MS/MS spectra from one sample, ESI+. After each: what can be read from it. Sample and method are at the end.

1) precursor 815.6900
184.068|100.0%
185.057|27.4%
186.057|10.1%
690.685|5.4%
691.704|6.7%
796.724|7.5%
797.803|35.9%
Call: Ion formula probably C47H94N2O6P+. What was isolated is the M+2 isotope of that ion. tR 1383 s.

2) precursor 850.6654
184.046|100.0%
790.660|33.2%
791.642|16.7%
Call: Ion formula probably C50H93NO7P+. A better scan would help confirm this. tR 1386 s.

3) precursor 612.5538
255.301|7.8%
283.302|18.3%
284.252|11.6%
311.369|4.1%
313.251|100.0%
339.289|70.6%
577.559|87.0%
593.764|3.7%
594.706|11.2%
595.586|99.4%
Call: Ion formula probably C37H74NO5+. tR 1402 s.

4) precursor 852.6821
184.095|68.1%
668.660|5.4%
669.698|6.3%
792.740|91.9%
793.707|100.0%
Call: Ion formula probably C50H95NO7P+. A better scan would help confirm this. Much of the strong signal is not assigned to this ion. tR 1403 s.

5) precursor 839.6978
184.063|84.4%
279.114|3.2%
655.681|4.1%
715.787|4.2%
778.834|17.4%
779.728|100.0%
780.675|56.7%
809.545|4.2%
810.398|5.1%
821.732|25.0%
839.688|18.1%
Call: Ion formula probably C49H96N2O6P+. A better scan would help confirm this. tR 1404 s.

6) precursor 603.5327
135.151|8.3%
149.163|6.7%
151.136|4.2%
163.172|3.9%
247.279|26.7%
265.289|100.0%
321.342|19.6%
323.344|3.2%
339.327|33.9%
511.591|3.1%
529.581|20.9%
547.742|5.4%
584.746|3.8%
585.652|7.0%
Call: The ion is C39H71O4+. A better scan would help confirm this. tR 1406 s.

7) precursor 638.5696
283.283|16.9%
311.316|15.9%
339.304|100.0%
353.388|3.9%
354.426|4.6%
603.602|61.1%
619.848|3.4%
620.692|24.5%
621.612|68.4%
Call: Reads as inorganic or metal-containing ion. tR 1408 s.

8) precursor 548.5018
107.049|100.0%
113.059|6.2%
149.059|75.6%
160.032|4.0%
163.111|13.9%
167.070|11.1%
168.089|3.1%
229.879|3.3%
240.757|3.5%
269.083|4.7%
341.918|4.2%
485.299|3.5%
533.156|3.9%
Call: [M+NH4]+ of C35H62O3; probably Irganox 1076, CCCCCCCCCCCCCCCCCCOC(=O)CCc1cc(C(C)(C)C)c(O)c(C(C)(C)C)c1 or a near isomer. tR 1408 s.
Structure candidates for C35H62O3 [M+NH4]+, most likely first: Irganox 1076, CCCCCCCCCCCCCCCCCCOC(=O)CCc1cc(C(C)(C)C)c(O)c(C(C)(C)C)c1: 80%; none of these: 20%
Annotated peaks: m/z 167.070 C9H11O3+; m/z 163.111 C11H15O+; m/z 149.059 C9H9O2+; m/z 113.059 C6H9O2+; m/z 107.049 C7H7O+

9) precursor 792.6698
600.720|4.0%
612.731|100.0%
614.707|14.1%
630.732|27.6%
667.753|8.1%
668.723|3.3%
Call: The ion is C48H90NO7+. A better scan would help confirm this. Much of the strong signal is not assigned to this ion. tR 1411 s.

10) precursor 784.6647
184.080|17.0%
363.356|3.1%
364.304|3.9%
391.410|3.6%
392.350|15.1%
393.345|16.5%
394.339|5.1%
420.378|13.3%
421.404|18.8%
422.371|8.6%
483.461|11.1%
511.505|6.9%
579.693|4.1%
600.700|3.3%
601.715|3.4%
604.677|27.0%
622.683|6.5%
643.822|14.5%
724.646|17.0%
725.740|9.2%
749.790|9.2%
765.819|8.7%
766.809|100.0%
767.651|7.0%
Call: The ion is C46H90NO8+. A better scan would help confirm this. tR 1414 s.

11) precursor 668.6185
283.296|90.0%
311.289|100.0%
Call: The ion is C41H82NO5+. A better scan would help confirm this. Much of the strong signal is not assigned to this ion. tR 1422 s.

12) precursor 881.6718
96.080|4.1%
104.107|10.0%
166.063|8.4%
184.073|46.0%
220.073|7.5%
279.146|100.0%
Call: C50H94N2O8P+; most likely C50H90NO8P as [M+NH4]+. No structure assigned. A better scan would help confirm this. tR 1428 s.
Annotated peaks: m/z 279.146 C11H24N2O4P+; m/z 220.073 C8H15NO4P+; m/z 184.073 C5H15NO4P+; m/z 166.063 C5H13NO3P+; m/z 104.107 C5H14NO+; m/z 96.080 C6H10N+

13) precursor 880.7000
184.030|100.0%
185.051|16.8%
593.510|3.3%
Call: A weak lead: PC O-44:5, C52H96NO7P, [M+H]+. What was isolated is the M+2 isotope of that ion. tR 1435 s.

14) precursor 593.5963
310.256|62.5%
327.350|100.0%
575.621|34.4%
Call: Ion formula probably C38H77N2O2+. A better scan would help confirm this. tR 1437 s.

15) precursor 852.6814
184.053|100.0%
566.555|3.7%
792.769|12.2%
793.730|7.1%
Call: Ion formula probably C50H95NO7P+. A better scan would help confirm this. tR 1440 s.

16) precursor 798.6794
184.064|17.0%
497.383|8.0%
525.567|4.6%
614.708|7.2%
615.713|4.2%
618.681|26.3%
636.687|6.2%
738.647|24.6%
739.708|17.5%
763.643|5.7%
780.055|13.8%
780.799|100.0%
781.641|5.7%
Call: The ion is C47H92NO8+. A better scan would help confirm this. tR 1446 s.

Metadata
Species: Homo sapiens
MS platform: LTQ Velos ETD
Method: LC-MS/MS lipidomics, positive mode
Material: blood plasma
Title: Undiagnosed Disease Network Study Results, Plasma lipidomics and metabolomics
